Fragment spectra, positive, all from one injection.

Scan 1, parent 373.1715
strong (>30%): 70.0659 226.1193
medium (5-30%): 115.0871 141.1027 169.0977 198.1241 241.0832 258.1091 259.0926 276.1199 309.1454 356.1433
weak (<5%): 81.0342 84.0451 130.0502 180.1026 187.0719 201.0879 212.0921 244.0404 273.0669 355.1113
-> Tentatively Pro-Gln-Glu, NC(=O)CCC(NC(=O)C1CCCN1)C(=O)NC(CCC(=O)O)C(=O)O or a related isomer (C15H24N4O7, [M+H]+). (p = 0.50). RT 170 s.
Peaks:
  70.0659: C4H8N+
  115.0871: C5H11N2O+
  141.1027: C7H13N2O+
  169.0977: C8H13N2O2+
  180.1026: C10H14NO2+
  198.1241: C9H16N3O2+
  226.1193: C10H16N3O3+
  241.0832: C10H13N2O5+
  258.1091: C10H16N3O5+
  276.1199: C10H18N3O6+ (C5H7NO lost)

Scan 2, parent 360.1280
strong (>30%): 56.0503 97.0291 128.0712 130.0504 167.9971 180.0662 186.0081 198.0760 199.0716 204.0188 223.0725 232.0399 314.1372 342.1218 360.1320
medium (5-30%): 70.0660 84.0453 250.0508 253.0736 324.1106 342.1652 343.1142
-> Best ion formula, uncertain: C15H22NO9+. This ion alone may not settle the call. RT 170 s.

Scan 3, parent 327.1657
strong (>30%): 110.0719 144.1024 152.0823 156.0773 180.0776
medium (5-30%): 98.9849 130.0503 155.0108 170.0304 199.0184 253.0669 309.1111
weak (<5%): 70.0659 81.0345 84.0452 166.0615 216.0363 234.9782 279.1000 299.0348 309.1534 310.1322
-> Best ion formula, uncertain: C14H23N4O5+. (p = 0.56). RT 170 s.
Peaks:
  70.0659: C4H8N+
  110.0719: C5H8N3+
  130.0503: C5H8NO3+
  144.1024: C7H14NO2+
  152.0823: C7H10N3O+
  156.0773: C6H10N3O2+
  180.0776: C8H10N3O2+

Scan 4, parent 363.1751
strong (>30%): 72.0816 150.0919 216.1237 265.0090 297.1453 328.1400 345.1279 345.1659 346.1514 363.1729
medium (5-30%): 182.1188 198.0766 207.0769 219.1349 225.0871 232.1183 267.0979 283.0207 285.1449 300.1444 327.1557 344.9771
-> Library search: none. Formula: undetermined. Losses from the precursor: NH3 to 346.1514, H2O to 345.1659, H2O + NH3 to 328.1400, 2 H2O to 327.1557. Small ions: 150.0919 C9H12NO+, 72.0816 C4H10N+. RT 170 s.

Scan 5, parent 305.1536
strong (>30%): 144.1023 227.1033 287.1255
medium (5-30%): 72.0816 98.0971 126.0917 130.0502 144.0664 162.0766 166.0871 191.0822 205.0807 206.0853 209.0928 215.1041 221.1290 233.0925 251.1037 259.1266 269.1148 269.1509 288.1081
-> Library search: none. Formula: undetermined. Small ions: 162.0766 C6H12NO4+, 144.1023 C7H14NO2+, 144.0664 C6H10NO3+, 130.0502 C5H8NO3+, 126.0917 C7H12NO+, 98.0971 C6H12N+, 72.0816 C4H10N+. RT 171 s.

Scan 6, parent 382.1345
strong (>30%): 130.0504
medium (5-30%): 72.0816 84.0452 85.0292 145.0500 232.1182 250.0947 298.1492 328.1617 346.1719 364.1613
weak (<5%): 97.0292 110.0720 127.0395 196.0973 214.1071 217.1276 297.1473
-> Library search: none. Candidate ion formulas, none certain: C15H28NO6S2+ (69% of fragment height). Losses from the precursor: C5H8O4 to 250.0947. Small ions: 145.0500 C6H9O4+, 130.0504 C5H8NO3+, 85.0292 C4H5O2+, 84.0452 C4H6NO+, 72.0816 C4H10N+. RT 171 s.

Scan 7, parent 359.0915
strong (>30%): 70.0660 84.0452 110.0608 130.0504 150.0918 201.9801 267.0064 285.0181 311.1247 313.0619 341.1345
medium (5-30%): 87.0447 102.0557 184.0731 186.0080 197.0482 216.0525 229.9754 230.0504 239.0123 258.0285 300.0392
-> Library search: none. Formula: undetermined. Losses from the precursor: C5H7NO3 to 230.0504. Small ions: 150.0918 C9H12NO+, 130.0504 C5H8NO3+, 110.0608 C6H8NO+, 102.0557 C4H8NO2+, 87.0447 C4H7O2+, 84.0452 C4H6NO+, 70.0660 C4H8N+. Often a marker: 84.0452 (glutamate or glutamine fragment), 70.0660 (proline immonium); isomers are possible. RT 171 s.

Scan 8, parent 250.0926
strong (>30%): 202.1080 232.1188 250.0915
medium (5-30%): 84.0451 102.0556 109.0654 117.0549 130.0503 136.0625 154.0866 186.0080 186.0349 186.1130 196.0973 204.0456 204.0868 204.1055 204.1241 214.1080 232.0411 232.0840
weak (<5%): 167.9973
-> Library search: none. Formula: undetermined. Losses from the precursor: H2O to 232.0840. Small ions: 136.0625 C5H6N5+, 130.0503 C5H8NO3+, 117.0549 C5H9O3+, 102.0556 C4H8NO2+, 84.0451 C4H6NO+. RT 171 s.

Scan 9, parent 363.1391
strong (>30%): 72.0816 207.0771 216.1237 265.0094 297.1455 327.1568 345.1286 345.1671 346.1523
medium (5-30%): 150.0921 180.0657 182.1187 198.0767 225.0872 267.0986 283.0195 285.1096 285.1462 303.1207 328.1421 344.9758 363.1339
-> Ion C14H23N2O9+, likely [M+H]+ of C14H22N2O9; structure open. Class: Diazines. This scan alone may not settle the call. (p = 0.89). RT 171 s.
Peaks:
  72.0816: C4H10N+
  150.0921: C9H12NO+
  180.0657: C9H10NO3+
  182.1187: C10H16NO2+
  198.0767: C9H12NO4+
  216.1237: C10H18NO4+
  225.0872: C10H13N2O4+
  267.0986: C12H15N2O5+ (C2H8O4 lost)
  285.1096: C12H17N2O6+ (C2H6O3 lost)
  285.1462: C13H21N2O5+ (CH2O4 lost)
  303.1207: C12H19N2O7+ (C2H4O2 lost)

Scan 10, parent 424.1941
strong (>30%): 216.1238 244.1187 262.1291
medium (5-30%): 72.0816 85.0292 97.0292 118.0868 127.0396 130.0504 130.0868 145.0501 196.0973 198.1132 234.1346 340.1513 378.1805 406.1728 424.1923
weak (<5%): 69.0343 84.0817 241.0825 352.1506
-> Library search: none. Candidate ion formulas, none certain: C19H31NNaO8+ (91% of fragment height). Small ions: 145.0501 C6H9O4+, 130.0868 C6H12NO2+, 130.0504 C5H8NO3+, 127.0396 C6H7O3+, 118.0868 C5H12NO2+, 97.0292 C5H5O2+, 85.0292 C4H5O2+, 72.0816 C4H10N+. RT 171 s.

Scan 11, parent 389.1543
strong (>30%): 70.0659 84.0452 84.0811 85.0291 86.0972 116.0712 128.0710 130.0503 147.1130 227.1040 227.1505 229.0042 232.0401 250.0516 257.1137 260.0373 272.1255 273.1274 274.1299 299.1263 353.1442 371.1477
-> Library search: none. Formula: undetermined. Losses from the precursor: C5H8O4 to 257.1137. Small ions: 147.1130 C6H15N2O2+, 130.0503 C5H8NO3+, 128.0710 C6H10NO2+, 116.0712 C5H10NO2+, 86.0972 C5H12N+, 85.0291 C4H5O2+, 84.0811 C5H10N+, 84.0452 C4H6NO+, 70.0659 C4H8N+. Often a marker: 86.0972 (leucine or isoleucine immonium), 84.0811 (lysine or pipecolate immonium), 84.0452 (glutamate or glutamine fragment); isomers are possible. RT 172 s.

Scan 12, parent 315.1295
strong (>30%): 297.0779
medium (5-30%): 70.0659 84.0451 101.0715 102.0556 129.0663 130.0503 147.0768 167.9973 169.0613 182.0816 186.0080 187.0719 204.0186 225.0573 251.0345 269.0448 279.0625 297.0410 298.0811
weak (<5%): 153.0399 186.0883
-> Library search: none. Formula: undetermined. Small ions: 169.0613 C7H9N2O3+, 147.0768 C5H11N2O3+, 130.0503 C5H8NO3+, 129.0663 C5H9N2O2+, 102.0556 C4H8NO2+, 101.0715 C4H9N2O+, 84.0451 C4H6NO+, 70.0659 C4H8N+. Often a marker: 84.0451 (glutamate or glutamine fragment); isomers are possible. RT 172 s.

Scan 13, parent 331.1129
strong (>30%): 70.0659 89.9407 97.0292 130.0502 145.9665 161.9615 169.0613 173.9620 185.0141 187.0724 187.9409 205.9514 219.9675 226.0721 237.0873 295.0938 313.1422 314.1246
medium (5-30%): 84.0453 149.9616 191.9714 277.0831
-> Best ion formula, uncertain: C13H19N2O8+. RT 172 s.

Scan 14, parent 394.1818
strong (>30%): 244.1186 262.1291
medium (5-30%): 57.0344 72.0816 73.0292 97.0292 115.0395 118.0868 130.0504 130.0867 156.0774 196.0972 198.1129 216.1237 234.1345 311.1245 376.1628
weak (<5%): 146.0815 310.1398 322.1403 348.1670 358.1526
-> Ion C15H28N3O9+, likely [M+H]+ of C15H27N3O9; structure open. (p = 0.81). RT 172 s.
Peaks:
  57.0344: C3H5O+
  72.0816: C4H10N+
  73.0292: C3H5O2+
  97.0292: C5H5O2+
  115.0395: C5H7O3+
  118.0868: C5H12NO2+
  130.0504: C5H8NO3+
  130.0867: C6H12NO2+
  146.0815: C6H12NO3+
  156.0774: C6H10N3O2+
  196.0972: C10H14NO3+
  198.1129: C10H16NO3+
  216.1237: C10H18NO4+
  234.1345: C10H20NO5+
  244.1186: C11H18NO5+
  262.1291: C11H20NO6+
  311.1245: C14H19N2O6+ (CH9NO3 lost)

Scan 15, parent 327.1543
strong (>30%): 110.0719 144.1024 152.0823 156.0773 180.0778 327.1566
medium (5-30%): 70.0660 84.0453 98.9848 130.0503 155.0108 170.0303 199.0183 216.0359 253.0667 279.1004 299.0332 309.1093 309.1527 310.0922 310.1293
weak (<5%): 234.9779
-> Best ion formula, uncertain: C15H23N2O6+. This ion alone may not settle the call. RT 172 s.

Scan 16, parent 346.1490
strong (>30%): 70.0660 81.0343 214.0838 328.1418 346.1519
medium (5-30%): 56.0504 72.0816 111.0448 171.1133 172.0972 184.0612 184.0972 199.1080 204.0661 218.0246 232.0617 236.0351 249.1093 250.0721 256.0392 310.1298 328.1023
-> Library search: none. Formula: undetermined. Losses from the precursor: 2 H2O to 310.1298, C6H10O5 to 184.0972. Small ions: 172.0972 C8H14NO3+, 171.1133 C8H15N2O2+, 111.0448 C6H7O2+, 81.0343 C5H5O+, 72.0816 C4H10N+, 70.0660 C4H8N+. Often a marker: 70.0660 (proline immonium); isomers are possible. RT 172 s.

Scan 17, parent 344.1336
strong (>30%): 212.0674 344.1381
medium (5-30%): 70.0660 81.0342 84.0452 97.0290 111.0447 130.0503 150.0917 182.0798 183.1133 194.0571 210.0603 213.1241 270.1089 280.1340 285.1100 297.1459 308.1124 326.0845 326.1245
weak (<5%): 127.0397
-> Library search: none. Formula: undetermined. Losses from the precursor: H2O to 326.1245. Small ions: 150.0917 C9H12NO+, 130.0503 C5H8NO3+, 127.0397 C6H7O3+, 111.0447 C6H7O2+, 97.0290 C5H5O2+, 84.0452 C4H6NO+, 81.0342 C5H5O+. RT 172 s.

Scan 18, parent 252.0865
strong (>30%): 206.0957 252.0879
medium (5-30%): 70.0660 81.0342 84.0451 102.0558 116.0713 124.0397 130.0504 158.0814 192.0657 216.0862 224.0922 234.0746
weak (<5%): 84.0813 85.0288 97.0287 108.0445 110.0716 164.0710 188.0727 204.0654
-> Composition C12H14NO5+; not identified further. (p = 0.95). RT 172 s.
Peaks:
  70.0660: C4H8N+
  81.0342: C5H5O+
  84.0451: C4H6NO+
  84.0813: C5H10N+
  85.0288: C4H5O2+
  97.0287: C5H5O2+
  102.0558: C4H8NO2+
  108.0445: C6H6NO+
  116.0713: C5H10NO2+
  124.0397: C6H6NO2+
  130.0504: C5H8NO3+
  164.0710: C9H10NO2+ (C3H4O3 lost)
  192.0657: C10H10NO3+ (C2H4O2 lost)
  224.0922: C11H14NO4+ (CO lost)
  252.0879: C12H14NO5+ (precursor)

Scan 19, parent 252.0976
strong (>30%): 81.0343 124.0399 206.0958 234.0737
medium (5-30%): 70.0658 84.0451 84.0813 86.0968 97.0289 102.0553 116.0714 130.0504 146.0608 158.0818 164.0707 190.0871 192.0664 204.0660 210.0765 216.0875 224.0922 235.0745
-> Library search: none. Formula: undetermined. Small ions: 158.0818 C7H12NO3+, 130.0504 C5H8NO3+, 124.0399 C6H6NO2+, 116.0714 C5H10NO2+, 102.0553 C4H8NO2+, 97.0289 C5H5O2+, 86.0968 C5H12N+, 84.0813 C5H10N+, 84.0451 C4H6NO+, 81.0343 C5H5O+, 70.0658 C4H8N+. Often a marker: 84.0813 (lysine or pipecolate immonium), 84.0451 (glutamate or glutamine fragment), 70.0658 (proline immonium); isomers are possible. RT 172 s.

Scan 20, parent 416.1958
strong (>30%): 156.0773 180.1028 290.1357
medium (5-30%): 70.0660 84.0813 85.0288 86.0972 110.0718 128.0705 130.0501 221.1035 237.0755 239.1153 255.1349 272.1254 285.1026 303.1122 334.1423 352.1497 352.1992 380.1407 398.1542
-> Best ion formula, uncertain: C17H30N5O5S+. (p = 0.51). RT 173 s.
Peaks:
  70.0660: C4H8N+
  84.0813: C5H10N+
  85.0288: C4H5O2+
  86.0972: C5H12N+
  110.0718: C5H8N3+
  128.0705: C6H10NO2+
  130.0501: C5H8NO3+
  156.0773: C6H10N3O2+
  180.1028: C10H14NO2+
  221.1035: C10H13N4O2+
  237.0755: C10H11N3O4+•
  239.1153: C10H15N4O3+
  255.1349: C12H19N2O4+
  272.1254: C11H18N3O5+
  285.1026: C11H17N4O3S+
  352.1992: C16H26N5O4+ (CH4OS lost)

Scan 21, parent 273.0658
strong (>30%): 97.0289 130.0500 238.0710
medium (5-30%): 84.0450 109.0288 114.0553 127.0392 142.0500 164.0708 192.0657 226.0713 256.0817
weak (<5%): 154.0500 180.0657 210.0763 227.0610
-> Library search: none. Candidate ion formulas, none certain: C9H13N4O4S+ (84% of fragment height). Small ions: 142.0500 C6H8NO3+, 130.0500 C5H8NO3+, 127.0392 C6H7O3+, 114.0553 C5H8NO2+, 109.0288 C6H5O2+, 97.0289 C5H5O2+, 84.0450 C4H6NO+. RT 173 s.

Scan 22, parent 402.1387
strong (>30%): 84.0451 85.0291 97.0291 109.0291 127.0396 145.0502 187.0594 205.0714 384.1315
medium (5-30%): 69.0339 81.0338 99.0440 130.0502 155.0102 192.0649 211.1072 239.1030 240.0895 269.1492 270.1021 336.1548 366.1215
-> Best ion formula, uncertain: C17H24NO10+. (p = 0.54). RT 173 s.
Peaks:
  69.0339: C4H5O+
  81.0338: C5H5O+
  84.0451: C4H6NO+
  85.0291: C4H5O2+
  97.0291: C5H5O2+
  99.0440: C5H7O2+
  109.0291: C6H5O2+
  127.0396: C6H7O3+
  130.0502: C5H8NO3+
  145.0502: C6H9O4+
  205.0714: C8H13O6+
  384.1315: C17H22NO9+ (H2O lost)

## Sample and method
Source given for the study: cereal vinegar sediment (food)
Acquired on: Q Exactive HF-X
Run details: material: cereal vinegar sediment; method: positive mode, HSS T3, Q Exactive HF-X; extract: 80% methanol
Title: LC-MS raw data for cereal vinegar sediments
Tags: cereal vinegar sediment, LC-MS
MassIVE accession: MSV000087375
